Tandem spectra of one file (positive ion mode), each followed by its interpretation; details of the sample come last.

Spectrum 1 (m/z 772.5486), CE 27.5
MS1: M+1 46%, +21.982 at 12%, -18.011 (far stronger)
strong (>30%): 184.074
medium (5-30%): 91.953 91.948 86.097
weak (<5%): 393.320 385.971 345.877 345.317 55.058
Probably PC 34:3;O, C42H78NO9P, as [M+H]+. This scan alone may not settle the call. (p = 0.75). Observed at 7.2 min.
Peak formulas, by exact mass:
- 393.320: C21H45O6+
- 345.317: C24H41O+
- 184.074: C5H15NO4P+
- 86.097: C5H12N+

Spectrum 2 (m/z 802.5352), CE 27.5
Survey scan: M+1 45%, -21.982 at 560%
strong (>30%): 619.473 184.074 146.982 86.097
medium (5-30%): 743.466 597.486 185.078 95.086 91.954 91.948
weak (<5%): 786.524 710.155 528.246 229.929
Tentative composition C44H78NNaO8P+. Class: Glycerophospholipids. (p = 0.87). Observed at 7.3 min.
Peak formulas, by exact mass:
- 743.466: C41H69NaO8P+
- 146.982: C2H5NaO4P+
- 95.086: C7H11+
- 86.097: C5H12N+

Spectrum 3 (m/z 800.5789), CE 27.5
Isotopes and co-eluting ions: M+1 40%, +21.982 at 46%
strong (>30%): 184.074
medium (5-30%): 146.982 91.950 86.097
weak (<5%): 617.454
Probably PC 36:3;O, C44H82NO9P, as [M+H]+. (p = 0.73). Observed at 7.3 min.
Peak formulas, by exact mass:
- 617.454: C34H66O7P+
- 184.074: C5H15NO4P+
- 86.097: C5H12N+

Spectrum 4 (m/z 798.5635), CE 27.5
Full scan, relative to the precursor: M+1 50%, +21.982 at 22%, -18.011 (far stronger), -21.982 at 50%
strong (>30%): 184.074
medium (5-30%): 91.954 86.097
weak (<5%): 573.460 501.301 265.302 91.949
Probably PC 36:4;O, C44H80NO9P, as [M+H]+. (p = 0.85). Observed at 7.3 min.
Peak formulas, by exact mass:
- 184.074: C5H15NO4P+
- 86.097: C5H12N+

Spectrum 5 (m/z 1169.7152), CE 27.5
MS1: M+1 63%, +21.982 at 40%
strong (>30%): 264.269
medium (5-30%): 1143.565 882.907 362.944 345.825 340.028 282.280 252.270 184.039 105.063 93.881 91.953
[M+H]+ of C57H104N2O22; a weak lead is CCCCCCCCCCCCCC=CC(O)C(COC1OC(CO)C(OC2OC(CO)C(O)C(OC3(C(=O)O)CC(O)C(NC(=O)CO)C(C(O)C(O)CO)O3)C2O)C(O)C1O)NC(=O)CCCCCCCCCCCCCCC or something close to it. (p = 0.51). Observed at 7.3 min.
Peak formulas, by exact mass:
- 362.944: C5H3N2O17+
- 282.280: C18H36NO+
- 264.269: C18H34N+
- 252.270: C17H34N+
- 184.039: C11H6NO2+
Ranked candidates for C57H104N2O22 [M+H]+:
- CCCCCCCCCCCCCC=CC(O)C(COC1OC(CO)C(OC2OC(CO)C(O)C(OC3(C(=O)O)CC(O)C(NC(=O)CO)C(C(O)C(O)CO)O3)C2O)C(O)C1O)NC(=O)CCCCCCCCCCCCCCC, p=0.16
- something else, p=0.84

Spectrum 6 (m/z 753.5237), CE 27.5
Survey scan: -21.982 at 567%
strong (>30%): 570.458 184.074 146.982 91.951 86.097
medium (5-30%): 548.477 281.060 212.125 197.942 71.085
Tentative composition C40H76NNaO8P+. The selected precursor is its M+1 isotope peak. (p = 0.80). Observed at 7.3 min.

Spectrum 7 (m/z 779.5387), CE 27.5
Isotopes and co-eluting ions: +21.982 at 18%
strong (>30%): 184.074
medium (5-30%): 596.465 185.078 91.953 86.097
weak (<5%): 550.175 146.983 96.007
[M+H]+ of PC 36:6, C44H76NO8P. The selected precursor is its M+1 isotope peak. (p = 0.90). Observed at 7.3 min.

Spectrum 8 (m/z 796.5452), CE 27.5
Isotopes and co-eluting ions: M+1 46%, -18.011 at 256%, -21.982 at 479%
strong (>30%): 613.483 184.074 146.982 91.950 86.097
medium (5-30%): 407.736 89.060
Tentative composition C42H80NNaO9P+. Another ion of the same compound would help confirm this. (p = 0.80). Observed at 7.3 min.
Peak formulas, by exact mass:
- 146.982: C2H5NaO4P+
- 86.097: C5H12N+

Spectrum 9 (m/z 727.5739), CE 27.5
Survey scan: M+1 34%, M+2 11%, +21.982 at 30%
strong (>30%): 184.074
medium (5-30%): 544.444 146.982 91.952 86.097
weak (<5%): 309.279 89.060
C41H80N2O6P+; most likely C41H79N2O6P as [M+H]+. No structure assigned. Class: Sphingolipids. (p = 0.86). Observed at 7.4 min.
Peak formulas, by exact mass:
- 309.279: C20H37O2+
- 184.074: C5H15NO4P+
- 86.097: C5H12N+

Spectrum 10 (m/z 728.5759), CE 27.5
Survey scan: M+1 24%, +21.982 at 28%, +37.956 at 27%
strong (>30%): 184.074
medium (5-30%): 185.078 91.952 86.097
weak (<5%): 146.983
[M+H]+ of SM 36:3;O2, C41H79N2O6P. The selected precursor is its M+1 isotope peak. (p = 0.92). Observed at 7.4 min.

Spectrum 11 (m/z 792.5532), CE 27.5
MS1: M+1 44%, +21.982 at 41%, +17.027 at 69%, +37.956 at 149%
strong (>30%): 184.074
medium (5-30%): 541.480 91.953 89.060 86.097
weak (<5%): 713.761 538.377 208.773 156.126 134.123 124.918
Composition C45H79NO8P+; not identified further. Class: Glycerophospholipids. This scan alone may not settle the call. (p = 0.97). Observed at 7.4 min.
Peak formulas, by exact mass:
- 184.074: C5H15NO4P+
- 86.097: C5H12N+

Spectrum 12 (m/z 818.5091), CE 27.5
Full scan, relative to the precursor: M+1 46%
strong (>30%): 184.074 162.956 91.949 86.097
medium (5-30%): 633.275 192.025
Probably PC 36:5, C44H78NO8P, as [M+K]+. Another ion of the same compound would help confirm this. (p = 0.84). Observed at 7.4 min.
Peak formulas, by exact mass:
- 162.956: C2H5KO4P+
- 86.097: C5H12N+

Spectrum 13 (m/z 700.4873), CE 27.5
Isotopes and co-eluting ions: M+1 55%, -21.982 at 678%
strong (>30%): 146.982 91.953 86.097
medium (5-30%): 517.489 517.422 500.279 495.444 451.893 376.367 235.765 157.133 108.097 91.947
Probably PC 28:0, C36H72NO8P, as [M+Na]+. (p = 0.72). Observed at 7.5 min.
Peak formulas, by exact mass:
- 500.279: C23H44NNaO7P+
- 146.982: C2H5NaO4P+
- 86.097: C5H12N+

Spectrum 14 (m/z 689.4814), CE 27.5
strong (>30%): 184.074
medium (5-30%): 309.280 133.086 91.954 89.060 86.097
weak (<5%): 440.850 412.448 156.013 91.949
Low-mass fragments fit 89.060 C4H9O2+, 86.097 C5H12N+. Formula: undetermined. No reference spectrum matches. The spectrum may be mixed. Observed at 7.5 min.

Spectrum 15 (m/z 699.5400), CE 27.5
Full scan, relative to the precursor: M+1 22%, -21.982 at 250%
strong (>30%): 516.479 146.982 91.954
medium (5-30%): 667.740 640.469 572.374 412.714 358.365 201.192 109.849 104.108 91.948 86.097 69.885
Probably SM 32:0;O2, C37H77N2O6P, as [M+Na]+. Another ion of the same compound would help confirm this. (p = 0.78). Observed at 7.5 min.
Peak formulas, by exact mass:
- 640.469: C34H68NNaO6P+
- 146.982: C2H5NaO4P+
- 104.108: C5H14NO+
- 86.097: C5H12N+

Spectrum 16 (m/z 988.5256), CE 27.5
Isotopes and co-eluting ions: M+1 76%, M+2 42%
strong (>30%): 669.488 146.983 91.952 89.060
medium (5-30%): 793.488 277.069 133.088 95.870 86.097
Low-mass fragments fit 89.060 C4H9O2+, 86.097 C5H12N+. Often a marker: 89.060 (polyethylene glycol unit), 86.097 (leucine or isoleucine immonium); isomers are possible. Formula: undetermined. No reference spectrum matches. Observed at 7.5 min.

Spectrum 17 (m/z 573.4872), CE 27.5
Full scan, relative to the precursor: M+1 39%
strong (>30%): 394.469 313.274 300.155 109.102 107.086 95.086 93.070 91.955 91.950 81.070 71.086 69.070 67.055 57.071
Tentative composition C37H65O4+. (p = 0.74). Observed at 7.5 min.
Peak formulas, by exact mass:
- 313.274: C19H37O3+
- 109.102: C8H13+
- 107.086: C8H11+
- 95.086: C7H11+
- 93.070: C7H9+
- 81.070: C6H9+
- 71.086: C5H11+
- 69.070: C5H9+
- 67.055: C5H7+
- 57.071: C4H9+

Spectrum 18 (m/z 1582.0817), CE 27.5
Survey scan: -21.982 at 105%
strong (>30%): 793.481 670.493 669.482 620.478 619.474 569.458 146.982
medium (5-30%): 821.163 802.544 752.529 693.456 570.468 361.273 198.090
Composition C88H156N2NaO16P2+; not identified further. Another ion of the same compound would help confirm this. Some main peaks are unassigned, so the spectrum may be mixed. Observed at 7.5 min.

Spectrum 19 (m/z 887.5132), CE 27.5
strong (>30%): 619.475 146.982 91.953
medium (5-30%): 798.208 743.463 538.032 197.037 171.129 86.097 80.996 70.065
Low-mass fragments fit 86.097 C5H12N+, 70.065 C4H8N+. Often a marker: 86.097 (leucine or isoleucine immonium); isomers are possible. Formula: undetermined. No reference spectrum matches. Observed at 7.5 min.

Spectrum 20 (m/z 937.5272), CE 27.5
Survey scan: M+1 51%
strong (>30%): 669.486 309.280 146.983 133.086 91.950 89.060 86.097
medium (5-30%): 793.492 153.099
Low-mass fragments fit 89.060 C4H9O2+, 86.097 C5H12N+. Often a marker: 89.060 (polyethylene glycol unit), 86.097 (leucine or isoleucine immonium); isomers are possible. Formula: undetermined. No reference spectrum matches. Observed at 7.5 min.

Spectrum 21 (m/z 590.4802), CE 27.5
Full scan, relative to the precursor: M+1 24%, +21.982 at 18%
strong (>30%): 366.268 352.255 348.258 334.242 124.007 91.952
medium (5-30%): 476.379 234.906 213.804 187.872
C33H68NO5S+; most likely C33H67NO5S as [M+H]+. No structure assigned. This scan alone may not settle the call. (p = 0.90). Observed at 7.5 min.
Peak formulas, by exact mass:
- 476.379: C26H54NO4S+
- 366.268: C18H40NO4S+
- 352.255: C17H38NO4S+
- 348.258: C18H38NO3S+
- 334.242: C17H36NO3S+
- 124.007: C2H6NO3S+
Ranked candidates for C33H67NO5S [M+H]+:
- 2-(hexadecanoylamino)-3-hydroxyheptadecane-1-sulfonic acid, CCCCCCCCCCCCCCCC(=O)NC(CS(=O)(=O)O)C(O)CCCCCCCCCCCCCC, p=0.41
- CC(C)CCCCCCCCCCCCC(=O)NC(CS(=O)(=O)O)C(O)CCCCCCCCCCCC(C)C (in silico), p=0.04
- something else, p=0.55

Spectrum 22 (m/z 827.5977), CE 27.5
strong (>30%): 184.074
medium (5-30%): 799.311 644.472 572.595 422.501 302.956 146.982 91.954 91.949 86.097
Probably PC 38:4;O, C46H84NO9P, as [M+H]+. The selected precursor is its M+1 isotope peak. (p = 0.72) The spectrum may be mixed. Observed at 7.5 min.

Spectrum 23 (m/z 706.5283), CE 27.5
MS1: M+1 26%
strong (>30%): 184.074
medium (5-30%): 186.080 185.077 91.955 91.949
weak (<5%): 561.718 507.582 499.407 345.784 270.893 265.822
Probably PC 30:1, C38H74NO8P, as [M+H]+. The selected precursor is its M+2 isotope peak. (p = 0.85). Observed at 7.5 min.

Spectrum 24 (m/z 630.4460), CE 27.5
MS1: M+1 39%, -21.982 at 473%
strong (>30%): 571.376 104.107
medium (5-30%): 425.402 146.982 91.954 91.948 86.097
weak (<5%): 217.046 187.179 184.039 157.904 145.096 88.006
Probably LPC 24:0, C32H66NO7P, as [M+Na]+. (p = 0.75). Observed at 7.5 min.
Peak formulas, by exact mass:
- 571.376: C29H57NaO7P+
- 425.402: C27H53O3+
- 146.982: C2H5NaO4P+
- 104.107: C5H14NO+
- 86.097: C5H12N+

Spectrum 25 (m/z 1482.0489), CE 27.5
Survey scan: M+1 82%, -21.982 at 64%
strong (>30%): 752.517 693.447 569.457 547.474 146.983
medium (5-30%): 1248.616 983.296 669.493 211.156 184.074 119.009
Tentative composition C80H152N2NaO16P2+. Another ion of the same compound would help confirm this. Some main peaks are unassigned, so the spectrum may be mixed. Observed at 7.5 min.

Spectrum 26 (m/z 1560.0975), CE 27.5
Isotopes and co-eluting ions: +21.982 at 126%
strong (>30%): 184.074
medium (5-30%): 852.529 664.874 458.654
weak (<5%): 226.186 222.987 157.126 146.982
Probably PC 36:5, C44H78NO8P, as [2M+H]+. Another ion of the same compound would help confirm this. (p = 0.89). Observed at 7.5 min.
Peak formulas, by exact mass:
- 184.074: C5H15NO4P+

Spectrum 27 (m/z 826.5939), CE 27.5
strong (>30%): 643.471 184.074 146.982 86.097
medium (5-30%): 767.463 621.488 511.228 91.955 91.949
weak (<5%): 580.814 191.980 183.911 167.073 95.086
Probably PC 38:4;O, C46H84NO9P, as [M+H]+. (p = 0.76) The spectrum may be mixed. Observed at 7.6 min.
Peak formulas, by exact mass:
- 643.471: C36H68O7P+
- 621.488: C34H70O7P+
- 184.074: C5H15NO4P+
- 95.086: C7H11+
- 86.097: C5H12N+

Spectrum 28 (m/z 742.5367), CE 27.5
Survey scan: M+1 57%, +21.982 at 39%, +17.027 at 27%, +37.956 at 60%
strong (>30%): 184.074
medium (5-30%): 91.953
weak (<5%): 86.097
Tentative composition C41H77NO8P+. (p = 0.90). Observed at 7.6 min.
Peak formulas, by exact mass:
- 184.074: C5H15NO4P+
- 86.097: C5H12N+

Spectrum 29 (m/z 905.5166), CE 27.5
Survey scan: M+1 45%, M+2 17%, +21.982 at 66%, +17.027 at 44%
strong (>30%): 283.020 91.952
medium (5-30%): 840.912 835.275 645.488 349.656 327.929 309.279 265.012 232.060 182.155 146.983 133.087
C47H79NaO13P+; most likely C47H79O13P as [M+Na]+. No structure assigned. (p = 0.83). Observed at 7.6 min.
Peak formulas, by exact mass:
- 283.020: C6H13NaO9P+
- 146.983: C2H5NaO4P+

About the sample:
Instrument: Thermo Q Exactive Orbitrap
Study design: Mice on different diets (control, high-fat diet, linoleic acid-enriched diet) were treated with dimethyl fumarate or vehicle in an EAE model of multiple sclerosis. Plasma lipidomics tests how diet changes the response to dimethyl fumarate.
Run type: pooled QC
This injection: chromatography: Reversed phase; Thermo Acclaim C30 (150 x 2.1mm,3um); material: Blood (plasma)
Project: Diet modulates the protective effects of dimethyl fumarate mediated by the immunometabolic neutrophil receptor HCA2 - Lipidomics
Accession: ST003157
